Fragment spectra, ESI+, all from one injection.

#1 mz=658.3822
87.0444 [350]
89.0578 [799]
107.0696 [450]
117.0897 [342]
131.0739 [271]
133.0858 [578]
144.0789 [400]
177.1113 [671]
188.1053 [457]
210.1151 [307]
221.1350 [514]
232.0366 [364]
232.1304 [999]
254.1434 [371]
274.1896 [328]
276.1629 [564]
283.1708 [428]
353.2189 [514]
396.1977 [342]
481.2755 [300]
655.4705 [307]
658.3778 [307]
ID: Fragments with one fitting formula: 107.0696 C4H11O3+, 87.0444 C4H7O2+. Formula: undetermined. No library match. Retention time: 3.9 min.

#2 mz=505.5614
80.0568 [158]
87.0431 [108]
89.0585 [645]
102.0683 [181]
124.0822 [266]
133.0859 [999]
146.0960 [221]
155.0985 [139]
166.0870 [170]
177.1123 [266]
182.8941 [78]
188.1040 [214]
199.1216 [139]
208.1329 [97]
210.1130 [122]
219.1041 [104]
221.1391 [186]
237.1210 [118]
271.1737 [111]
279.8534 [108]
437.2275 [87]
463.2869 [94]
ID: Fragments with one fitting formula: 89.0585 C4H9O2+, 87.0431 C4H7O2+. Often a marker: 89.0585 (polyethylene glycol unit); isomers are possible. Formula: undetermined. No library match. Retention time: 3.9 min.

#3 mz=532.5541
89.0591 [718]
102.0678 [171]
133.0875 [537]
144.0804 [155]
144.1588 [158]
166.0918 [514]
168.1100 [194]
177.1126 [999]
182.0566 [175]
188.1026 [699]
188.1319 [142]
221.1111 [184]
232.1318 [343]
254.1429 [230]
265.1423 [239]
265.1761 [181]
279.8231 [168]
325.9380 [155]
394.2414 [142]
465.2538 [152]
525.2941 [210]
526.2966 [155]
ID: Fragments with one fitting formula: 144.0804 C10H10N+, 89.0591 C4H9O2+. Often a marker: 89.0591 (polyethylene glycol unit); isomers are possible. Formula: undetermined. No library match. Retention time: 3.9 min.

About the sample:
Source: Homo sapiens
Mass spectrometer: impact
Study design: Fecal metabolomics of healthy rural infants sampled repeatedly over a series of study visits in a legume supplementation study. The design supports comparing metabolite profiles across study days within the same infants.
Clinical group: healthy
Time: day 2
Extract: ethanol-water (9:1)
Method: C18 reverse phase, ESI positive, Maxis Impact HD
Material: feces
Project: Malawi Legume Study
